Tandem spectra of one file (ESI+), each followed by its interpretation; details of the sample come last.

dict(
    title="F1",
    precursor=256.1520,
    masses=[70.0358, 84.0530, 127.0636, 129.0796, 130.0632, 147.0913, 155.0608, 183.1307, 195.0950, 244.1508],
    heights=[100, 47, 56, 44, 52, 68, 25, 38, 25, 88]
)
Fragments with one fitting formula: 147.0913 C9H11N2+. Retention time: 0.9 min.

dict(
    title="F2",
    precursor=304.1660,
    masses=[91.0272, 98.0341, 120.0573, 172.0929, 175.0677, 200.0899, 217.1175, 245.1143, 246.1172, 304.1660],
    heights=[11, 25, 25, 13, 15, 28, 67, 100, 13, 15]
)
Probably not a sample metabolite as such: magnesium adduct ion, MgC14H29O3Cl+. Estimated probability 0.91. Retention time: 1.0 min.

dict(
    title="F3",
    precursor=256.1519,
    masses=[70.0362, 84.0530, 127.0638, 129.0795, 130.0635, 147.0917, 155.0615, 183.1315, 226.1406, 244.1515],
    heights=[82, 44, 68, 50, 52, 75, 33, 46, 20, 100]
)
Precursor loses CH2O to 226.1406. Fragments with one fitting formula: 147.0917 C9H11N2+. Retention time: 1.0 min.

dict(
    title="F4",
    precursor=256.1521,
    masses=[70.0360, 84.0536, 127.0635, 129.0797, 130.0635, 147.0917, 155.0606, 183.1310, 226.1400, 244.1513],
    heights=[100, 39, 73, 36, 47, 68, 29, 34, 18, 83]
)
Precursor loses CH2O to 226.1400. Fragments with one fitting formula: 147.0917 C9H11N2+. Retention time: 1.0 min.

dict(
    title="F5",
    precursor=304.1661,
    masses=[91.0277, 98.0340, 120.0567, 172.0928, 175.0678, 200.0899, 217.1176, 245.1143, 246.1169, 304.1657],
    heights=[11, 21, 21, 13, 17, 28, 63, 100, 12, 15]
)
Probably not a sample metabolite as such: magnesium adduct ion, MgC14H29O3Cl+. Estimated probability 0.91. Retention time: 1.0 min.

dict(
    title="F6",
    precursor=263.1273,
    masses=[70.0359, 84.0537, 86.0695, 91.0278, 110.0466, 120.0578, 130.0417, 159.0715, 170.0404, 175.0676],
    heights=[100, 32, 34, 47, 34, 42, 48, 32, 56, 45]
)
Unknown. Retention time: 1.1 min.

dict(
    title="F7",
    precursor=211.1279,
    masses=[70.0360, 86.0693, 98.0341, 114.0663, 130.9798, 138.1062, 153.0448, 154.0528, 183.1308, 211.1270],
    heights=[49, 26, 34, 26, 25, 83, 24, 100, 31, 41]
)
Fragments with one fitting formula: 114.0663 C4H8N3O+. Retention time: 1.1 min.

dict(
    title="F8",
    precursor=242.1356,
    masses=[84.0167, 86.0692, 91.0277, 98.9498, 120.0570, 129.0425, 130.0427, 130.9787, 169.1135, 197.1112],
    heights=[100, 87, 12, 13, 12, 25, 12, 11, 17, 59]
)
No confident match or formula. Retention time: 1.1 min.

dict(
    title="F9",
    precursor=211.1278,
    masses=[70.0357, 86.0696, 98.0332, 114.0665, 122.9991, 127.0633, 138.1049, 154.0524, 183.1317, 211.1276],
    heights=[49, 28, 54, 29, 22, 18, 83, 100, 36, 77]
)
Precursor loses CO to 183.1317. Fragments with one fitting formula: 114.0665 C4H8N3O+. Retention time: 1.1 min.

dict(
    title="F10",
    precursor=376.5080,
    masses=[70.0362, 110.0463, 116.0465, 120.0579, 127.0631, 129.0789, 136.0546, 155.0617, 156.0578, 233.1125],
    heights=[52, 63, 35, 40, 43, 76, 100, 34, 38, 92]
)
Likely inorganic or metal-containing ion. A better scan would help confirm this. Estimated probability 0.69. Retention time: 1.1 min.

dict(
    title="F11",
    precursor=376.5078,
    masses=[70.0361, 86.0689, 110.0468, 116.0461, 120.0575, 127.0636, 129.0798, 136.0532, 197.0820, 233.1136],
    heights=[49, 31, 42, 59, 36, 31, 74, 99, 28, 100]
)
Likely inorganic or metal-containing ion. A better scan would help confirm this. Estimated probability 0.77. Retention time: 1.2 min.

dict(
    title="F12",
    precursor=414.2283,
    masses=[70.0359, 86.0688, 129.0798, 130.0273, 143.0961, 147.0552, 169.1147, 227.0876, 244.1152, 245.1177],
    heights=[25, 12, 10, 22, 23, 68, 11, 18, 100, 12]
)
Probably not a sample metabolite as such: magnesium adduct ion, MgC18H36N3O4S+. Estimated probability 0.63. Retention time: 1.2 min.

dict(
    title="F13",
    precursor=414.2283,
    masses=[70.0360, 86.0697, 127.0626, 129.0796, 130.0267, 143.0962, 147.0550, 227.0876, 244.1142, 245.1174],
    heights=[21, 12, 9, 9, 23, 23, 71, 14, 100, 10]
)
Probably not a sample metabolite as such: magnesium adduct ion, MgC18H36N3O4S+. Estimated probability 0.63. Retention time: 1.2 min.

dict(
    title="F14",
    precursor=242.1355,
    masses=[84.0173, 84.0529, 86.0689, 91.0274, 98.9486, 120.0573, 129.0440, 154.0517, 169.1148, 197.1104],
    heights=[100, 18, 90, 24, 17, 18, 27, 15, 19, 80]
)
No confident match or formula. Retention time: 1.2 min.

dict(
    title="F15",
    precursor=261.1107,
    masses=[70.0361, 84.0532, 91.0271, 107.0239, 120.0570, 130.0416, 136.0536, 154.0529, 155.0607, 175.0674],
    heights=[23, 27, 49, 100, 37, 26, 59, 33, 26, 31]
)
Fragments with one fitting formula: 155.0607 C10H7N2+. Retention time: 1.2 min.

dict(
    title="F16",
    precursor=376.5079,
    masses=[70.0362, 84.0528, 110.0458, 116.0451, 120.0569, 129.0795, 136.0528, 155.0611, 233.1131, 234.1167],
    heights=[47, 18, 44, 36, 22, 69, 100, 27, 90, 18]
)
Likely inorganic or metal-containing ion. A better scan would help confirm this. Estimated probability 0.76. Retention time: 1.2 min.

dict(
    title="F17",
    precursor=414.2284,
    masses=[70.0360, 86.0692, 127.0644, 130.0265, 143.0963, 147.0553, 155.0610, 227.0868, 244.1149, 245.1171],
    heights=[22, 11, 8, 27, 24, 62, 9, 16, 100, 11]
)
Probably not a sample metabolite as such: magnesium adduct ion, MgC18H36N3O4S+. Estimated probability 0.63. Retention time: 1.2 min.

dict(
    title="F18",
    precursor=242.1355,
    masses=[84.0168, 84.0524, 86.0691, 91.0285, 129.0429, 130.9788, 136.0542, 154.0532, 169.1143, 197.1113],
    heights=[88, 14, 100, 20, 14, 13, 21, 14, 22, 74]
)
Unassigned. Retention time: 1.3 min.

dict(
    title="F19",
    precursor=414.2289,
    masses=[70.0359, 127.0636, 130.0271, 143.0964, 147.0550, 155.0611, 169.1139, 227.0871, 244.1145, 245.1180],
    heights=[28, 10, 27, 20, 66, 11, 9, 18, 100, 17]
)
Probably not a sample metabolite as such: magnesium adduct ion, MgC18H36N3O4S+. Estimated probability 0.63. Retention time: 1.3 min.

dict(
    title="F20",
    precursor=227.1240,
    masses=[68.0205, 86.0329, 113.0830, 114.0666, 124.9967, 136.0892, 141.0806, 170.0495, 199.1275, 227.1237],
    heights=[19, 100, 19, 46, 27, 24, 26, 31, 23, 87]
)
Fragments with one fitting formula: 114.0666 C4H8N3O+. Retention time: 1.3 min.

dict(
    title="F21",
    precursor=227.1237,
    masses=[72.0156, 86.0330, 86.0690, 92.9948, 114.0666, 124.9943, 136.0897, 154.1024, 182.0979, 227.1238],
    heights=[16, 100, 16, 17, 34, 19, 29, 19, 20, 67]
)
Fragments with one fitting formula: 114.0666 C4H8N3O+. Retention time: 1.3 min.

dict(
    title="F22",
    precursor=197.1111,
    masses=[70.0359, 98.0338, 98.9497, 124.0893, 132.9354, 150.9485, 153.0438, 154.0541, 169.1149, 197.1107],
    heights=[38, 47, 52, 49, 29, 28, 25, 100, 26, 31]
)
Precursor loses CO to 169.1149. Retention time: 1.4 min.

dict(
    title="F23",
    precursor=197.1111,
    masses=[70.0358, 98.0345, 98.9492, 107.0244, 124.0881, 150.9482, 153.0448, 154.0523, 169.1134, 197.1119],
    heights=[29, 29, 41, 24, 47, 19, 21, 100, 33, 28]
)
Unknown. Retention time: 1.4 min.

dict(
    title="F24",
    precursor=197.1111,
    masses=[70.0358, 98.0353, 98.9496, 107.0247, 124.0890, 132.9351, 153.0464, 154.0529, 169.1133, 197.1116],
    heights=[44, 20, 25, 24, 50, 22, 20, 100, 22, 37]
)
Unknown. Retention time: 1.4 min.

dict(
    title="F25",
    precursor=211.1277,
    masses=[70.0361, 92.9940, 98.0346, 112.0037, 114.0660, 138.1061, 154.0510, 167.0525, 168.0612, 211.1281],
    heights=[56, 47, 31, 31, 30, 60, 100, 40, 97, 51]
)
Fragments with one fitting formula: 114.0660 C4H8N3O+. Retention time: 1.7 min.

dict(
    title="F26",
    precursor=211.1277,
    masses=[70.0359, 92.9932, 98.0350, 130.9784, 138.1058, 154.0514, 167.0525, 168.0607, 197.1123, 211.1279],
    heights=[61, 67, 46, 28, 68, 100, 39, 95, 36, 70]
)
Unassigned. Retention time: 1.8 min.

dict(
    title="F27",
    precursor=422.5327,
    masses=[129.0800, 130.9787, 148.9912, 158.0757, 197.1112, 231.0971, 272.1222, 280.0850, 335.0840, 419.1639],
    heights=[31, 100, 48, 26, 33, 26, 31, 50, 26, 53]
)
Likely inorganic or metal-containing ion. A better scan would help confirm this. Estimated probability 0.78. Retention time: 1.8 min.

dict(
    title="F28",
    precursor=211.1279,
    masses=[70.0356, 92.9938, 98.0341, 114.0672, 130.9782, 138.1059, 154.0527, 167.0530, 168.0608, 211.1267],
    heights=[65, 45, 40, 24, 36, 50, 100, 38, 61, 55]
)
Unassigned. Retention time: 1.8 min.

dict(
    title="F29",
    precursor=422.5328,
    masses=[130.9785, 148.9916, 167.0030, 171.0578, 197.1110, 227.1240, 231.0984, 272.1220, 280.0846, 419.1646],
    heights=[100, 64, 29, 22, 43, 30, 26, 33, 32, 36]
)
Likely inorganic or metal-containing ion. A better scan would help confirm this. Estimated probability 0.78. Retention time: 1.8 min.

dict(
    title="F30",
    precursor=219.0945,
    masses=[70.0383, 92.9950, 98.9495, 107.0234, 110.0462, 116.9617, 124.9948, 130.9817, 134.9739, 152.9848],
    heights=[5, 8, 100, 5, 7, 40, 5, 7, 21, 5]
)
Likely inorganic or metal-containing ion. Estimated probability 0.80. Retention time: 1.8 min.

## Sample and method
Organism or sample type: Staphylococcus sp.
Acquired on: impact HD
Preparation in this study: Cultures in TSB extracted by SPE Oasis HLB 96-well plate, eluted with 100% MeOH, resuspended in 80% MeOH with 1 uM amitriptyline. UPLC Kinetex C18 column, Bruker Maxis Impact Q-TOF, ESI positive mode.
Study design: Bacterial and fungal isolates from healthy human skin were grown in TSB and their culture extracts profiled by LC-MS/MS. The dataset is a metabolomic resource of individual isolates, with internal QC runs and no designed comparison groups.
Material: culture extract of skin isolate
Setting: human skin isolate
Extract: SPE HLB, 100% MeOH elution
Medium: TSB
Data set: Human Skin Microbiome Isolates
Repository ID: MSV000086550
